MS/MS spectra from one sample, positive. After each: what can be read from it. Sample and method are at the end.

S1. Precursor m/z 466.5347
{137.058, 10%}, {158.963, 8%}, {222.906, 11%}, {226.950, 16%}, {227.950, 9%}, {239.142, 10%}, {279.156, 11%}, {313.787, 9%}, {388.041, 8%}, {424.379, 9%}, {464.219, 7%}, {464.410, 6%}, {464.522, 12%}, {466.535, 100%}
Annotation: Ion formula probably C32H68N+. A better scan would help confirm this. Observed at 11.3 min.

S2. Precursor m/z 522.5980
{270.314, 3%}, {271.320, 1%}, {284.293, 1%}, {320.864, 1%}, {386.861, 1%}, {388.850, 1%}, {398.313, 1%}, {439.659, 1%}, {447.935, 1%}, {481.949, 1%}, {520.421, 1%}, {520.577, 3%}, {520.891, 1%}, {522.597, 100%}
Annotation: Ion formula probably C36H76N+. Observed at 11.4 min.

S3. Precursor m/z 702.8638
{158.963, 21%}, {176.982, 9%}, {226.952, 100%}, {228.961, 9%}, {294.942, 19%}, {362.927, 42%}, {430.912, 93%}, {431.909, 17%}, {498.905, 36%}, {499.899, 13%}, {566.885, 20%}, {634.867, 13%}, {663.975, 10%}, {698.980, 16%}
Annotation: Likely salt cluster ion: C10H6O16F6Na9+. Estimated probability 0.91. Observed at 11.5 min.

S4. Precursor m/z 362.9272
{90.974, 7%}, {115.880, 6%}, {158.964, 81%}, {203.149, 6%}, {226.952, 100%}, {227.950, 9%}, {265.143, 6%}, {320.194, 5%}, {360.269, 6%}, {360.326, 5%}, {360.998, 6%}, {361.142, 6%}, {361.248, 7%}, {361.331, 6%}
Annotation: Reads as inorganic or metal-containing ion. Estimated probability 0.80. Observed at 11.5 min.

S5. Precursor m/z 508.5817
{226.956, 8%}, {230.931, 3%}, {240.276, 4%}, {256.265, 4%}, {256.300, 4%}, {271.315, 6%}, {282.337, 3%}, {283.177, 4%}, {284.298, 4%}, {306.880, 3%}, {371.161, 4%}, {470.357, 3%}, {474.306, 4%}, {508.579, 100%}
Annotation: Ion formula C35H74N+; adduct and structure open. A better scan would help confirm this. Observed at 11.7 min.

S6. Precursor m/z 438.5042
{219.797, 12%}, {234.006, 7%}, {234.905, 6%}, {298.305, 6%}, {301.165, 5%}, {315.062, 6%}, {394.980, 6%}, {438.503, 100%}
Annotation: Ion formula probably C30H64N+. A better scan would help confirm this. Observed at 11.7 min.

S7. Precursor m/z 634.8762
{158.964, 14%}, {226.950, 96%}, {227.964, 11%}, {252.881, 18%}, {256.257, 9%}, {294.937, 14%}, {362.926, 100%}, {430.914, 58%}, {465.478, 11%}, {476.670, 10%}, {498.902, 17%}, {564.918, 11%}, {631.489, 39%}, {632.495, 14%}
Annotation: Reads as inorganic or metal-containing ion. Estimated probability 0.80. Observed at 11.8 min.

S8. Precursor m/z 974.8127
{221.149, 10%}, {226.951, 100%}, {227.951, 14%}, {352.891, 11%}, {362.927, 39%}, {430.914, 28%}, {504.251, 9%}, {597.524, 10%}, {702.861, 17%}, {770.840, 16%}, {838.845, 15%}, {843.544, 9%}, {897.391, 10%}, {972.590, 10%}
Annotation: Ion formula probably C63H108NO6+. A better scan would help confirm this. Some main peaks are unassigned, so the spectrum may be mixed. Observed at 11.8 min.

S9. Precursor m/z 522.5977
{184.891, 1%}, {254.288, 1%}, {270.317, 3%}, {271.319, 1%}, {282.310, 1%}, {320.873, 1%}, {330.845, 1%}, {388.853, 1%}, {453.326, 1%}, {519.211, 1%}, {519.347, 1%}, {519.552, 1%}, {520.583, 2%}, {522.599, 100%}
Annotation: Ion formula probably C36H76N+. Observed at 11.9 min.

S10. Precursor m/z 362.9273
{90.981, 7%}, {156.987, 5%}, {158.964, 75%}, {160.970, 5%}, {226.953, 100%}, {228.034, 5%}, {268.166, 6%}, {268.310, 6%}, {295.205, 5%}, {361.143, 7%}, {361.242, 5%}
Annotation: Reads as inorganic or metal-containing ion. Estimated probability 0.80. Observed at 12.0 min.

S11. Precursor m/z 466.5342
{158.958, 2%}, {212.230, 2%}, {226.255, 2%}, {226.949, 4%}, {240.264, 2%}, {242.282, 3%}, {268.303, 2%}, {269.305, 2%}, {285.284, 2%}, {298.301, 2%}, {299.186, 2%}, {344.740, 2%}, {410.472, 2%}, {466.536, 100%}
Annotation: Ion formula probably C32H68N+. A better scan would help confirm this. Observed at 12.0 min.

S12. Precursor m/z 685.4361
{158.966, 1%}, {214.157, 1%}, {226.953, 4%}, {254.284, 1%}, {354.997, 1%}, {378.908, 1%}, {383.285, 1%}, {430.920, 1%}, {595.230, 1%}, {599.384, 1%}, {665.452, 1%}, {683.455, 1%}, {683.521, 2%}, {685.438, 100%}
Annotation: Ion formula C42H63NaO4P+; adduct and structure open. Another ion of the same compound would help confirm this. Observed at 12.0 min.

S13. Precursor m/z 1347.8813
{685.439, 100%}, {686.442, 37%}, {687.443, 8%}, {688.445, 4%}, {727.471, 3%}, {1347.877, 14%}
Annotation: Ion formula C84H126NaO8P2+; adduct and structure open. Another ion of the same compound would help confirm this. Some main peaks are unassigned, so the spectrum may be mixed. Observed at 12.1 min.

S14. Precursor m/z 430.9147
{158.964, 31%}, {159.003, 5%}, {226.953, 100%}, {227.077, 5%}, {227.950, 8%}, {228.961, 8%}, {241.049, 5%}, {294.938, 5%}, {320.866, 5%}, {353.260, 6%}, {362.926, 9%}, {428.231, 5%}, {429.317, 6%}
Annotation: Reads as inorganic or metal-containing ion. Estimated probability 0.80. Observed at 12.2 min.

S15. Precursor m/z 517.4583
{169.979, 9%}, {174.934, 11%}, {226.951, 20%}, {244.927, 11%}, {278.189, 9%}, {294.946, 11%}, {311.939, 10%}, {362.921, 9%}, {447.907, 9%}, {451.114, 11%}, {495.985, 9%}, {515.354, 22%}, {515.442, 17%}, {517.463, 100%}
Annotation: Ion formula probably C32H62NaO3+. Another ion of the same compound would help confirm this. Observed at 12.3 min.

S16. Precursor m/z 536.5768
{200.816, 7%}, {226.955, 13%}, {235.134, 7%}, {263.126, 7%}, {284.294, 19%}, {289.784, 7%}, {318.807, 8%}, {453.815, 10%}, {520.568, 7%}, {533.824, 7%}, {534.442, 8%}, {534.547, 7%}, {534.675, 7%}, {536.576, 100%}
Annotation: Ion formula probably C36H74NO+. A better scan would help confirm this. Observed at 12.3 min.

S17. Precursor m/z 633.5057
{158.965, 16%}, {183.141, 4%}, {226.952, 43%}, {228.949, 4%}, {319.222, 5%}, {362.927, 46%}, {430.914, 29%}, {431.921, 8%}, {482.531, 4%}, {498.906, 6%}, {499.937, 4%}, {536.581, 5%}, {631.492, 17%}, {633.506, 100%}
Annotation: Reads as inorganic or metal-containing ion. A better scan would help confirm this. Estimated probability 0.78. Observed at 12.3 min.

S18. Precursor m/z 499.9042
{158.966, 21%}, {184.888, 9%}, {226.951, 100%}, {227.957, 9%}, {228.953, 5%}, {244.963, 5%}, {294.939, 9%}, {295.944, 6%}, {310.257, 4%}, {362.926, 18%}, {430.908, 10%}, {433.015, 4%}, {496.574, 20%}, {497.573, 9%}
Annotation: Reads as inorganic or metal-containing ion. Estimated probability 0.80. Observed at 12.5 min.

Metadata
Organism: Cyanobacteria
MS platform: maXis
Preparation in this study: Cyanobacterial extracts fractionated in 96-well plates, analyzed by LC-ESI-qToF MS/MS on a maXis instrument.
Sample: method: LC-ESI-qToF MS/MS, maXis
Study: Cyanobacteria
